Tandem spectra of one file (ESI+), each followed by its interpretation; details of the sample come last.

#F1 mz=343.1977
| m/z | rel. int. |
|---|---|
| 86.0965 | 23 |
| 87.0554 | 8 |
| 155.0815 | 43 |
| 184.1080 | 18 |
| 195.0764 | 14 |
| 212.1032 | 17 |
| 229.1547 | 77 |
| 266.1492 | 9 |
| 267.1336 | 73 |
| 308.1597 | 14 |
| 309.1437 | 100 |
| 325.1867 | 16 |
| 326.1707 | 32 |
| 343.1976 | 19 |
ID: Mass differences fit NH3 to 326.1707, H2O to 325.1867, H2O + NH3 to 308.1597. Ion formula probably C15H27N4O5+. Confidence 0.77. RT 86 s.

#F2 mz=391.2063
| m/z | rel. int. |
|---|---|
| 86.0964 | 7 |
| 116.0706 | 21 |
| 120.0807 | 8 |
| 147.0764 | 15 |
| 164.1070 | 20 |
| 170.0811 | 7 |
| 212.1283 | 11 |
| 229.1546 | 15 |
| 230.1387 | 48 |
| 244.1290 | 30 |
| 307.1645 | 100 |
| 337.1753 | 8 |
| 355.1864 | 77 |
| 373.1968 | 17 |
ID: Mass differences fit H2O to 373.1968, 2 H2O to 355.1864, C6H10O5 to 229.1546. Likely formula C17H30N2O8 ([M+H]+, ion C17H31N2O8+). Class: Carboxylic acids and derivatives. This scan alone may not settle the call. Confidence 0.89. RT 90 s.
Possible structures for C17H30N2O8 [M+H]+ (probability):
CC(C)CC(NCC(=O)C(O)C(O)C(O)CO)C(=O)N1CCCC1C(=O)O (in silico), p=12%
other, p=88%

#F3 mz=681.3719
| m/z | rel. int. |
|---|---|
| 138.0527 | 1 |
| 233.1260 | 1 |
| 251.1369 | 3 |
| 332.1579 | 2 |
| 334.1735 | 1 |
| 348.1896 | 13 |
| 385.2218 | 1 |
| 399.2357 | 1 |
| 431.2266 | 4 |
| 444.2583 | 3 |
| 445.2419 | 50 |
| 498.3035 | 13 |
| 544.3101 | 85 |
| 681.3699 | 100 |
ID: Ion formula probably C32H50N8NaO7+. Confidence 0.61. RT 90 s.
Possible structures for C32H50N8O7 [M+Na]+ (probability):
CCC(C)C(N)C(=O)N1CCCC1C(=O)N1CCCC1C(=O)N1CCCC1C(=O)NC(C(=O)NC(Cc1cnc[nH]1)C(=O)O)C(C)C (in silico), p=8%
CC(C)CC(N)C(=O)N1CCCC1C(=O)N1CCCC1C(=O)N1CCCC1C(=O)NC(C(=O)NC(Cc1cnc[nH]1)C(=O)O)C(C)C (in silico), p=6%
other, p=86%

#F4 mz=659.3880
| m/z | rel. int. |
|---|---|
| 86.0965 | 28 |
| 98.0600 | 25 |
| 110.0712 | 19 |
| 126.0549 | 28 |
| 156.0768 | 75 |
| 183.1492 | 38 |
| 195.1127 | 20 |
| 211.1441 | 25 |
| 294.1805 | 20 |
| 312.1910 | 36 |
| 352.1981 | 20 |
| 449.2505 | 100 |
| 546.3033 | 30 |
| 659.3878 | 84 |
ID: Likely formula C32H50N8O7 ([M+H]+, ion C32H51N8O7+). Confidence 0.85. RT 93 s.
Possible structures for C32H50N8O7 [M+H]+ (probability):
CC(C)CC(N)C(=O)N1CCCC1C(=O)N1CCCC1C(=O)N1CCCC1C(=O)NC(C(=O)NC(Cc1cnc[nH]1)C(=O)O)C(C)C (in silico), p=8%
CCC(C)C(N)C(=O)N1CCCC1C(=O)N1CCCC1C(=O)N1CCCC1C(=O)NC(C(=O)NC(Cc1cnc[nH]1)C(=O)O)C(C)C (in silico), p=4%
other, p=88%

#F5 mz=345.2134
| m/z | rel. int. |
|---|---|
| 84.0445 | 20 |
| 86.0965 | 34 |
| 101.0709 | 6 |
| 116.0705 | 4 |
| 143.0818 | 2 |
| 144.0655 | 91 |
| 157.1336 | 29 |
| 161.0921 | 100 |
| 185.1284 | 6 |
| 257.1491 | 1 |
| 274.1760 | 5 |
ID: Fragment formulas: 161.0921 C6H13N2O3+, 144.0655 C6H10NO3+. Likely formula C15H28N4O5 ([M+H]+, ion C15H29N4O5+). Class: Polypeptides. Confidence 0.83. RT 80 s.

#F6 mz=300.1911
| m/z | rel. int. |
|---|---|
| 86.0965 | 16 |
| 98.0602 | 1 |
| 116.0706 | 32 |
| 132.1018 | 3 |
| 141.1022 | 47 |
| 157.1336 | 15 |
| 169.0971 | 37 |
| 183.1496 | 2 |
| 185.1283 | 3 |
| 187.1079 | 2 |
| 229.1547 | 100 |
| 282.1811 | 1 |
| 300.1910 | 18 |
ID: Tentatively Ala-Pro-Ile, CCC(C)C(NC(=O)C1CCCN1C(=O)C(C)N)C(=O)O or a related isomer (C14H25N3O4, [M+H]+). Confidence 0.52. RT 82 s.
Possible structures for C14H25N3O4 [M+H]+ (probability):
Ala-Pro-Ile, CCC(C)C(NC(=O)C1CCCN1C(=O)C(C)N)C(=O)O, p=29%
Ala-Ile-Pro, CCC(C)C(NC(=O)C(C)N)C(=O)N1CCCC1C(=O)O, p=9%
Ala-Pro-Leu, CC(C)CC(NC(=O)C1CCCN1C(=O)C(C)N)C(=O)O, p=6%
Ala-Leu-Pro, CC(C)CC(NC(=O)C(C)N)C(=O)N1CCCC1C(=O)O, p=4%
other, p=52%

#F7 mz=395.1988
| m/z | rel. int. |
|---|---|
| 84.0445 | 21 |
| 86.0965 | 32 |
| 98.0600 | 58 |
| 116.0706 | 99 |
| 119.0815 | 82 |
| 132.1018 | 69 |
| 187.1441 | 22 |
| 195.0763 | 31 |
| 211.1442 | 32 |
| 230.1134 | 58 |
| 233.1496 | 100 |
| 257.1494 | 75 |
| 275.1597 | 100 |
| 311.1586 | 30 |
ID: Fragments with one fitting formula: 116.0706 C5H10NO2+, 86.0965 C5H12N+, 84.0445 C4H6NO+. RT 89 s.

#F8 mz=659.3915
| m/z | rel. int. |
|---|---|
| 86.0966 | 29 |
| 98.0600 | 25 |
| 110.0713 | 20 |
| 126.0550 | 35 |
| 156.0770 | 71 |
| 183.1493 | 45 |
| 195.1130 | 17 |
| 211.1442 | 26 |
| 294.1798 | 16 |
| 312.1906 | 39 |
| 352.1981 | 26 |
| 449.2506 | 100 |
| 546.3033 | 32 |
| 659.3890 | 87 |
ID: Likely formula C32H50N8O7 ([M+H]+, ion C32H51N8O7+). Confidence 0.85. RT 88 s.
Possible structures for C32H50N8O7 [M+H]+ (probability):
CC(C)CC(N)C(=O)N1CCCC1C(=O)N1CCCC1C(=O)N1CCCC1C(=O)NC(C(=O)NC(Cc1cnc[nH]1)C(=O)O)C(C)C (in silico), p=8%
CCC(C)C(N)C(=O)N1CCCC1C(=O)N1CCCC1C(=O)N1CCCC1C(=O)NC(C(=O)NC(Cc1cnc[nH]1)C(=O)O)C(C)C (in silico), p=4%
other, p=88%

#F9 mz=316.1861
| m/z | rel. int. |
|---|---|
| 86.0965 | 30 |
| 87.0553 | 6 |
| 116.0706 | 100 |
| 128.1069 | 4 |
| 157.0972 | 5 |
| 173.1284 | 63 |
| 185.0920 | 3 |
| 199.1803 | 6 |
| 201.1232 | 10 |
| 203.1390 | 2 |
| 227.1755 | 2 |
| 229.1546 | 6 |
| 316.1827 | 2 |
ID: Likely formula C14H25N3O5 ([M+H]+, ion C14H26N3O5+). Class: Carboxylic acids and derivatives. Confidence 0.98. RT 91 s.
Possible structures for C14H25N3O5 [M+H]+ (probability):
Ser-Ile-Pro, CCC(C)C(NC(=O)C(N)CO)C(=O)N1CCCC1C(=O)O, p=22%
Ser-Leu-Pro, CC(C)CC(NC(=O)C(N)CO)C(=O)N1CCCC1C(=O)O, p=17%
other, p=61%

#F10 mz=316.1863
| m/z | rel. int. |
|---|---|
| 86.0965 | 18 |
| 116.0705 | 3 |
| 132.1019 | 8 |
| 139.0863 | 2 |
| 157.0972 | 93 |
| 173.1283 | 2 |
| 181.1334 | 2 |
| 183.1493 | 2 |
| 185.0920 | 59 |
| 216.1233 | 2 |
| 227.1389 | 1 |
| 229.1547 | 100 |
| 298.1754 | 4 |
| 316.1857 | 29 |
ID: Likely formula C14H25N3O5 ([M+H]+, ion C14H26N3O5+). Confidence 1.00. RT 79 s.
Possible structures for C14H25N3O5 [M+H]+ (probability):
Ser-Pro-Ile, CCC(C)C(NC(=O)C1CCCN1C(=O)C(N)CO)C(=O)O, p=30%
Ser-Pro-Leu, CC(C)CC(NC(=O)C1CCCN1C(=O)C(N)CO)C(=O)O, p=21%
other, p=49%

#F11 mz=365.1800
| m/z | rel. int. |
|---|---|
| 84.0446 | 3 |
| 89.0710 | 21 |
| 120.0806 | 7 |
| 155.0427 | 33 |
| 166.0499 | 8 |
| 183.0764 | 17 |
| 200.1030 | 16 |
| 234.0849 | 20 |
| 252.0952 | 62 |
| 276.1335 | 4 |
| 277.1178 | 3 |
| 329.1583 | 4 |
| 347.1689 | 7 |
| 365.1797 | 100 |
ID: Mass differences fit H2O to 347.1689. Likely formula C17H24N4O5 ([M+H]+, ion C17H25N4O5+). RT 83 s.

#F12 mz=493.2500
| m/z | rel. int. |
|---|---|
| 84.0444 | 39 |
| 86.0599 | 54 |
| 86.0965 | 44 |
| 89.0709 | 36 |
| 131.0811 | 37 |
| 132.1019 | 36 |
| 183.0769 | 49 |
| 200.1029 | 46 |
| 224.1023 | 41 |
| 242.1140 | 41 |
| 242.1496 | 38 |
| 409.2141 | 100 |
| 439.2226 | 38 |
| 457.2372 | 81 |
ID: Ion formula probably C20H37N4O10+. This scan alone may not settle the call. Confidence 0.73. RT 79 s.

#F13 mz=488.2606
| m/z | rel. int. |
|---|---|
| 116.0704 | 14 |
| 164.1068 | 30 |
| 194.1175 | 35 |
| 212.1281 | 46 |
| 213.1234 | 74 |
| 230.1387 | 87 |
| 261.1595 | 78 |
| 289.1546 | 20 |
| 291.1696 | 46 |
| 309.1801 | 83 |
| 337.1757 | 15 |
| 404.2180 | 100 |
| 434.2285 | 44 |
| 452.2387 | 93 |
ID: Mass differences fit 2 H2O to 452.2387, 3 H2O to 434.2285. Likely formula C22H37N3O9 ([M+H]+, ion C22H38N3O9+). Confidence 0.85. RT 87 s.
Possible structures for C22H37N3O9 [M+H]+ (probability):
CC(C)CC(NCC(=O)C(O)C(O)C(O)CO)C(=O)N1CCCC1C(=O)N1CCCC1C(=O)O (in silico), p=9%
CCC(C)C(NCC(=O)C(O)C(O)C(O)CO)C(=O)N1CCCC1C(=O)N1CCCC1C(=O)O (in silico), p=5%
other, p=86%

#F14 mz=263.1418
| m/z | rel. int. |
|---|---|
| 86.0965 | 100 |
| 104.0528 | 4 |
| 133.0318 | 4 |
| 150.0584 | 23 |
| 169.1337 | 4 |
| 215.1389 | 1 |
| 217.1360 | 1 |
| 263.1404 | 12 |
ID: Fragment formulas: 169.1337 C9H17N2O+, 150.0584 C5H12NO2S+, 133.0318 C5H9O2S+, 86.0965 C5H12N+. Likely formula C11H22N2O3S ([M+H]+, ion C11H23N2O3S+). Class: Carboxylic acids and derivatives. Confidence 0.92. RT 83 s.
Possible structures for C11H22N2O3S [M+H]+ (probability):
Leu-met, CSCCC(NC(=O)C(N)CC(C)C)C(=O)O, p=17%
H-Ile-Met-OH, CCC(C)C(N)C(=O)NC(CCSC)C(=O)O, p=7%
other, p=76%

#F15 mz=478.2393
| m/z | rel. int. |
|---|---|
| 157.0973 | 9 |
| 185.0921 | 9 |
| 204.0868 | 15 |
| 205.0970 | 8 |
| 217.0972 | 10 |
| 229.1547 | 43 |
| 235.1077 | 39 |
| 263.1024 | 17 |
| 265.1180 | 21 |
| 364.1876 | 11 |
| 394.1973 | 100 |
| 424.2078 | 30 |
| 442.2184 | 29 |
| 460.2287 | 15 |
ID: Mass differences fit H2O to 460.2287, 2 H2O to 442.2184, 3 H2O to 424.2078. Ion formula probably C20H36N3O10+. Confidence 0.64. RT 83 s.
Possible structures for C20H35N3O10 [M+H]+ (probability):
CC(C)CC(NC(=O)C1CCCN1C(=O)C(CO)NCC(=O)C(O)C(O)C(O)CO)C(=O)O (in silico), p=6%
CCC(C)C(NC(=O)C1CCCN1C(=O)C(CO)NCC(=O)C(O)C(O)C(O)CO)C(=O)O (in silico), p=4%
other, p=90%

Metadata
Organism or sample type: Zea mays, Bacillus subtilis
Instrument: Q-Exactive
Preparation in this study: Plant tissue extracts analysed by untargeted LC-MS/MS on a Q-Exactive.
Time: time point T1
Material: seed
Project: Corn Time Laps II
Tags: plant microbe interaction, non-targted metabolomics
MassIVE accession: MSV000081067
